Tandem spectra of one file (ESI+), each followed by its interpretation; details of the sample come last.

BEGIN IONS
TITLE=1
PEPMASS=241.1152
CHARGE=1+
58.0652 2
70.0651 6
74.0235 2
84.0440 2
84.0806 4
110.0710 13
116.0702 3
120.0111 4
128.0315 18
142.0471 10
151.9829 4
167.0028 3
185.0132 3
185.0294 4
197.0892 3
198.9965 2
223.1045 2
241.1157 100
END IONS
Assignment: Ion formula probably C9H18N2NaO4+. Likely class: Carboxylic acids and derivatives. A better scan would help confirm this. Estimated probability 0.86. Eluted at 19 s.
Assigned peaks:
  58.0652 C3H8N+
  70.0651 C4H8N+
  74.0235 C2H4NO2+
  84.0440 C4H6NO+
  84.0806 C5H10N+
  116.0702 C5H10NO2+
  128.0315 C3H7NNaO3+
  142.0471 C4H9NNaO3+ loss of C5H9NO
  197.0892 C7H14N2NaO3+ loss of C2H4O
  223.1045 C9H16N2NaO3+ loss of H2O
  241.1157 C9H18N2NaO4+ precursor

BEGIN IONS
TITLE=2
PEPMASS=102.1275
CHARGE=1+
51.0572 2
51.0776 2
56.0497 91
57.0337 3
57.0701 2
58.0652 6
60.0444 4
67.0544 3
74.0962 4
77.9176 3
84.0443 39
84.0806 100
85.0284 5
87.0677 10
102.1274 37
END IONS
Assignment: The ion is C6H16N+. Eluted at 14 s.

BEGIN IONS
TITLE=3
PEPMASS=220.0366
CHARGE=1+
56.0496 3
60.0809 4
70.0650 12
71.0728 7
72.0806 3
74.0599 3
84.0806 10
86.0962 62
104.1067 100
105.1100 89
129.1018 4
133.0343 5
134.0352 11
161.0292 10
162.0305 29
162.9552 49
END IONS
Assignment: Ion formula probably C9H11KNO3+. A better scan would help confirm this. Some main peaks are unassigned, so the spectrum may be mixed. Eluted at 19 s.

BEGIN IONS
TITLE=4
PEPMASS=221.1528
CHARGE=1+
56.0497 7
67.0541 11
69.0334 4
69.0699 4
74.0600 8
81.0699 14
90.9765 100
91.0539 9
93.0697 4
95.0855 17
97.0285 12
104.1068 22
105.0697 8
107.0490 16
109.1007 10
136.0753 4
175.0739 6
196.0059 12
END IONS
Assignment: The ion is C14H21O2+. Some main peaks are unassigned, so the spectrum may be mixed. Eluted at 13 s.

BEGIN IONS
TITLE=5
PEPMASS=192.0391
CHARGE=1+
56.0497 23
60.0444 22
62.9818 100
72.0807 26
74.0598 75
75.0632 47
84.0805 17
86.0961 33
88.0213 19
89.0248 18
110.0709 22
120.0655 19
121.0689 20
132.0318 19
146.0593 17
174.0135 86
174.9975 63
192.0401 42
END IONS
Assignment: Low-mass fragments fit 60.0444 C2H6NO+, 56.0497 C3H6N+. Formula: undetermined. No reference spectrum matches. Eluted at 19 s.

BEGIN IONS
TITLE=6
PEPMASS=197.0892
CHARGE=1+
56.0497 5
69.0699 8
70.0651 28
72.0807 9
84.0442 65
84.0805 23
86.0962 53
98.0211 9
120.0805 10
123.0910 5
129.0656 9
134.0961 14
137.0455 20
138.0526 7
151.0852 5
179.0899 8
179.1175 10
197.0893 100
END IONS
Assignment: Likely formula C7H14N2O3 ([M+Na]+, ion C7H14N2NaO3+). Likely class: Carboxylic acids and derivatives. Another ion of the same compound would help confirm this. Estimated probability 0.71. Eluted at 23 s.
Assigned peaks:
  56.0497 C3H6N+
  69.0699 C5H9+
  70.0651 C4H8N+
  72.0807 C4H10N+
  84.0442 C4H6NO+
  84.0805 C5H10N+
  86.0962 C5H12N+
  98.0211 C2H5NNaO2+ loss of C5H9NO
  123.0910 C7H11N2+ loss of H3NaO3
  129.0656 C5H9N2O2+ loss of C2H5NaO
  138.0526 C5H9NNaO2+ loss of C2H5NO
  197.0893 C7H14N2NaO3+ precursor

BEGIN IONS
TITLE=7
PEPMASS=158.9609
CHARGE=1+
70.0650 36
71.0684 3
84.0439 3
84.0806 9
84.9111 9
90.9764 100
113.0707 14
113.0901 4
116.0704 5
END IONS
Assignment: Reads as inorganic or metal-containing ion. A better scan would help confirm this. Estimated probability 0.78. Eluted at 14 s.

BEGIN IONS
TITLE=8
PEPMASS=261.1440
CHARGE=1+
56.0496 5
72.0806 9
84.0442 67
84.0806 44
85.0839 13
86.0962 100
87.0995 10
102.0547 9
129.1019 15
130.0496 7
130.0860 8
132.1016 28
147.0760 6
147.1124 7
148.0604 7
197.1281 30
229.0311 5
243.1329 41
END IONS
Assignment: Likely formula C11H20N2O5 ([M+H]+, ion C11H21N2O5+). Likely class: Carboxylic acids and derivatives. A better scan would help confirm this. Estimated probability 0.93. Eluted at 22 s.
Assigned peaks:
  56.0496 C3H6N+
  72.0806 C4H10N+
  84.0442 C4H6NO+
  84.0806 C5H10N+
  86.0962 C5H12N+
  102.0547 C4H8NO2+
  129.1019 C6H13N2O+
  130.0496 C5H8NO3+
  130.0860 C6H12NO2+
  132.1016 C6H14NO2+
  147.0760 C5H11N2O3+
  147.1124 C6H15N2O2+
  148.0604 C5H10NO4+
  197.1281 C10H17N2O2+ loss of CH2O2 + H2O
  243.1329 C11H19N2O4+ loss of H2O
Ranked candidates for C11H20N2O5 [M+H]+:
  Glu-Leu, CC(C)CC(NC(=O)C(N)CCC(=O)O)C(=O)O: 17%
  glutamylisoleucine, CCC(C)C(NC(=O)C(N)CCC(=O)O)C(=O)O: 9%
  something else: 74%

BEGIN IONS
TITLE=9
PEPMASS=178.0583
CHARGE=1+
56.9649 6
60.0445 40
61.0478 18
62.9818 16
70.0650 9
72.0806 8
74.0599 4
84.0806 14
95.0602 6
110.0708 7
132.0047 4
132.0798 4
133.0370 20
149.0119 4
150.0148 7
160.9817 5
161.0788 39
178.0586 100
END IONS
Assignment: Likely histidine, NC(Cc1c[nH]cn1)C(=O)O (C6H9N3O2, [M+Na]+). Eluted at 20 s.

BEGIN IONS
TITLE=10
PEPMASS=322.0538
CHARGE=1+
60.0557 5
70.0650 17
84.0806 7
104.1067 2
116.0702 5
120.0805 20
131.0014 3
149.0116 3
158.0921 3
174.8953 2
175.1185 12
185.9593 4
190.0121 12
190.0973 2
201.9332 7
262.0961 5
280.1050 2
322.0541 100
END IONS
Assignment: Neutral losses: C5H8O4 to 190.0121. Low-mass fragments fit 158.0921 C6H12N3O2+, 120.0805 C8H10N+, 116.0702 C5H10NO2+, 104.1067 C5H14NO+, 84.0806 C5H10N+, 70.0650 C4H8N+. Possible markers: 120.0805 (phenylalanine immonium), 84.0806 (lysine or pipecolate immonium), 70.0650 (proline immonium). Formula candidates: C8H13N5O7P+ (score 0.24, explains 56%). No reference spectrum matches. Eluted at 19 s.

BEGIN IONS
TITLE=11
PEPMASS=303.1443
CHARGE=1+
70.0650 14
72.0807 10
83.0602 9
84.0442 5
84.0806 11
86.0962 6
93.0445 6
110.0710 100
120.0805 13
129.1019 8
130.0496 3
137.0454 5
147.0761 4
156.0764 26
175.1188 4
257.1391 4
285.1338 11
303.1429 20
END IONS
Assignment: [M+H]+ of C15H18N4O3; a weak lead is Histidinyl-Phenylalanine, NC(Cc1cnc[nH]1)C(=O)NC(Cc1ccccc1)C(=O)O or something close to it. Likely class: Carboxylic acids and derivatives. Estimated probability 0.52. Eluted at 22 s.
Assigned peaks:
  70.0650 C4H8N+
  72.0807 C4H10N+
  83.0602 C4H7N2+
  84.0442 C4H6NO+
  84.0806 C5H10N+
  86.0962 C5H12N+
  93.0445 C5H5N2+
  110.0710 C5H8N3+
  120.0805 C8H10N+
  129.1019 C6H13N2O+
  137.0454 C5H5N4O+
  156.0764 C6H10N3O2+
  285.1338 C15H17N4O2+ loss of H2O
  303.1429 C15H19N4O3+ precursor
Ranked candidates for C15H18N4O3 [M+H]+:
  Histidinyl-Phenylalanine, NC(Cc1cnc[nH]1)C(=O)NC(Cc1ccccc1)C(=O)O: 34%
  Phe-his, NC(Cc1ccccc1)C(=O)NC(Cc1cnc[nH]1)C(=O)O: 5%
  something else: 61%

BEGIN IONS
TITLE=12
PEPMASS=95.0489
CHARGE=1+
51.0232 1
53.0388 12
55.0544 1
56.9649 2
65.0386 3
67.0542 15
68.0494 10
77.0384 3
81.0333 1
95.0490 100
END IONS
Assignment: [M+H]+ of C6H6O; best candidate, uncertain: Phenol, Oc1ccccc1. Estimated probability 0.67. Eluted at 24 s.
Assigned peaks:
  53.0388 C4H5+ loss of C2H2O
  65.0386 C5H5+ loss of CH2O
  67.0542 C5H7+ loss of CO
  77.0384 C6H5+ loss of H2O
  81.0333 C5H5O+ loss of CH2
  95.0490 C6H7O+ precursor
Ranked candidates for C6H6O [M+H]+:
  Phenol, Oc1ccccc1: 67%
  bicyclo[2.2.0]hex-5-en-2-one, O=C1CC2C=CC12: 5%
  tricyclo[3.1.0.02,6]hexan-3-one, O=C1CC2C3C1C23: 4%
  something else: 24%

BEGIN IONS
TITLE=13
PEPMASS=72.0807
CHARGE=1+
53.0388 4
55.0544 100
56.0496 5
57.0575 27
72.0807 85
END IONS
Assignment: The ion is C4H10N+. Estimated probability 1.00. Eluted at 21 s.
Assigned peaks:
  55.0544 C4H7+ loss of NH3
  56.0496 C3H6N+ loss of CH4
  72.0807 C4H10N+ precursor

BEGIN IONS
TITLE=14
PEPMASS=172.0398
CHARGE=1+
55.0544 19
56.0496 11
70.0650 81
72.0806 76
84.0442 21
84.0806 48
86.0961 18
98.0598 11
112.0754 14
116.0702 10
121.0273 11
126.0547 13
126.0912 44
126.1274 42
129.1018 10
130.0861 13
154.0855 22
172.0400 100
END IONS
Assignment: [M+Na]+ of C5H11NO2S; best candidate, uncertain: Methionine, CSCCC(N)C(=O)O. Estimated probability 0.66. Eluted at 21 s.
Assigned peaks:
  55.0544 C4H7+
  56.0496 C3H6N+
  70.0650 C4H8N+
  72.0806 C4H10N+ loss of CHNaO2S
  84.0442 C4H6NO+ loss of CH5NaOS
  84.0806 C5H10N+ loss of HNaO2S
  98.0598 C5H8NO+ loss of H3NaOS
  116.0702 C5H10NO2+ loss of HNaS
  172.0400 C5H11NNaO2S+ precursor
Ranked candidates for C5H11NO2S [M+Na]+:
  Methionine, CSCCC(N)C(=O)O: 66%
  something else: 34%

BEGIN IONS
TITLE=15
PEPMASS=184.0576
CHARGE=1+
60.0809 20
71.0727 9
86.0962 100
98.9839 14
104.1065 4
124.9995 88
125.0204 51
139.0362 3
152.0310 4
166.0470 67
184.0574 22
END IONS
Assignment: Ion formula probably C6H11NNaO4+. Eluted at 17 s.

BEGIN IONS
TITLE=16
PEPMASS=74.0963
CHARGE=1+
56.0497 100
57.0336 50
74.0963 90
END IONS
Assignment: Ion formula probably C4H12N+. Eluted at 14 s.

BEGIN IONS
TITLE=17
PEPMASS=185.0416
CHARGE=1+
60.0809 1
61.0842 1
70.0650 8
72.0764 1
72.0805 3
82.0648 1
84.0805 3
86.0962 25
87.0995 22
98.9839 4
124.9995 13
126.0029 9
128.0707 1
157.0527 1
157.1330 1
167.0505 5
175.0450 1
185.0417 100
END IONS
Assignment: Formula: undetermined. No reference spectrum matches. Eluted at 19 s.

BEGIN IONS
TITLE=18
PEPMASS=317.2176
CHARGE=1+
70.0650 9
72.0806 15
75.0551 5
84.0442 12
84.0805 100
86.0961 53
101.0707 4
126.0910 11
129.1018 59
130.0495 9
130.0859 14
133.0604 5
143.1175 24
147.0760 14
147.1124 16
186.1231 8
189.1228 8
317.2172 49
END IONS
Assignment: [M+H]+ of C14H28N4O4; a weak lead is isoleucylglycyllysine, CCC(C)C(N)C(=O)NCC(=O)NC(CCCCN)C(=O)O or something close to it. Likely class: Polypeptides. Estimated probability 0.51. Eluted at 24 s.
Assigned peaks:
  70.0650 C4H8N+
  72.0806 C4H10N+
  75.0551 C2H7N2O+
  84.0442 C4H6NO+
  84.0805 C5H10N+
  86.0961 C5H12N+
  101.0707 C4H9N2O+
  126.0910 C7H12NO+
  129.1018 C6H13N2O+
  130.0495 C5H8NO3+
  130.0859 C6H12NO2+
  133.0604 C4H9N2O3+
  143.1175 C7H15N2O+
  147.0760 C5H11N2O3+
  147.1124 C6H15N2O2+
  186.1231 C8H16N3O2+
  189.1228 C8H17N2O3+
  317.2172 C14H29N4O4+ precursor
Ranked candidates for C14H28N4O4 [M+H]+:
  leucylglycyllysine, CC(C)CC(N)C(=O)NCC(=O)NC(CCCCN)C(=O)O: 15%
  isoleucylglycyllysine, CCC(C)C(N)C(=O)NCC(=O)NC(CCCCN)C(=O)O: 6%
  something else: 79%

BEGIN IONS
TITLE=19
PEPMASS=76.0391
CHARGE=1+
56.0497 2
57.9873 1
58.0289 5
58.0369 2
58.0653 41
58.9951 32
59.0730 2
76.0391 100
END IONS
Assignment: Likely formula C2H5NO2 ([M+H]+, ion C2H6NO2+). Eluted at 23 s.

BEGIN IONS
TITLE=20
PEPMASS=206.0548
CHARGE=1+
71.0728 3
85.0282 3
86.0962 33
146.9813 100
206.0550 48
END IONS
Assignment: Likely Phosphocholine, C[N+](C)(C)CCOP(=O)([O-])O (C5H14NO4P, [M+Na]+). Likely class: Organic phosphoric acids and derivatives. Estimated probability 0.90. Eluted at 16 s.
Assigned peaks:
  86.0962 C5H12N+
  146.9813 C2H5NaO4P+ loss of C3H9N
  206.0550 C5H14NNaO4P+ precursor
Ranked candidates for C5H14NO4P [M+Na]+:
  Phosphocholine, C[N+](C)(C)CCOP(=O)([O-])O: 90%
  something else: 10%

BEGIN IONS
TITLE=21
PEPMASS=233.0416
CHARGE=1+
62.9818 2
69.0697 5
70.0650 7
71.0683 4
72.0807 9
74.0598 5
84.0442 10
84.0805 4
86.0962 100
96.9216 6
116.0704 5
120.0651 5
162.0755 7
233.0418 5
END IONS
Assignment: Low-mass fragments fit 84.0442 C4H6NO+, 74.0598 C3H8NO+, 72.0807 C4H10N+, 70.0650 C4H8N+. Formula: undetermined. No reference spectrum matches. Eluted at 17 s.

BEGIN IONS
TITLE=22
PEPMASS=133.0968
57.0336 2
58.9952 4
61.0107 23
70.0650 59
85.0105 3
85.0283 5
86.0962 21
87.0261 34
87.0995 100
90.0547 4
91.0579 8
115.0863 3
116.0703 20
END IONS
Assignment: The ion is C5H13N2O2+. Some main peaks are unassigned, so the spectrum may be mixed. Eluted at 23 s.

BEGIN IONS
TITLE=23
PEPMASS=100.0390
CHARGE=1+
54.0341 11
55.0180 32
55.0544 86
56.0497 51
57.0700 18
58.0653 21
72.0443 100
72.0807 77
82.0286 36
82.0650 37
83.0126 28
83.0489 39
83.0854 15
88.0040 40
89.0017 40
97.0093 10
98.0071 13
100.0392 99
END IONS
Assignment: Likely formula C4H5NO2 ([M+H]+, ion C4H6NO2+). Eluted at 14 s.

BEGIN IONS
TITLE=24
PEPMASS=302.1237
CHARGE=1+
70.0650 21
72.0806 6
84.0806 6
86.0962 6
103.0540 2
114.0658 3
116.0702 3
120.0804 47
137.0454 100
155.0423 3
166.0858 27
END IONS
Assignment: Formula candidates: C14H16N5O3+ (score 0.57, explains 91%); C14H24NO2S2+ (score 0.13, explains 78%). The first would be C14H15N5O3 as [M+H]+. If C14H16N5O3+: main product ions: 166.0858 C9H12NO2+, 137.0454 C5H5N4O+, 120.0804 C8H10N+, 84.0806 C5H10N+, 72.0806 C4H10N+, 70.0650 C4H8N+. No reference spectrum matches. Eluted at 24 s.

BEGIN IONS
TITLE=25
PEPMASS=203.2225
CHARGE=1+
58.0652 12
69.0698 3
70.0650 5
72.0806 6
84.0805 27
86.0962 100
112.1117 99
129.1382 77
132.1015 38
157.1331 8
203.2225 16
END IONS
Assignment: [M+H]+ of C10H26N4; best candidate, uncertain: Spermine, NCCCNCCCCNCCCN. Likely class: Organonitrogen compounds. Estimated probability 0.60. Eluted at 20 s.
Assigned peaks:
  58.0652 C3H8N+
  70.0650 C4H8N+
  72.0806 C4H10N+
  84.0805 C5H10N+
  86.0962 C5H12N+
  129.1382 C7H17N2+ loss of C3H10N2
  203.2225 C10H27N4+ precursor
Ranked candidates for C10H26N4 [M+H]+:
  Spermine, NCCCNCCCCNCCCN: 60%
  something else: 40%

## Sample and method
Sample origin: Mus musculus
Mass spectrometer: Q Exactive
Study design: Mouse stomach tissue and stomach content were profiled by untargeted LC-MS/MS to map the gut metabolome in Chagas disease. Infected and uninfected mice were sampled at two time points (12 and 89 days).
Time: 12 days
Material: stomach tissue
Health: uninfected
Stomach position: left
Method: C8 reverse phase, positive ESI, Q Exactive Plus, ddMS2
Title: Mice GIMap Stomach Positive
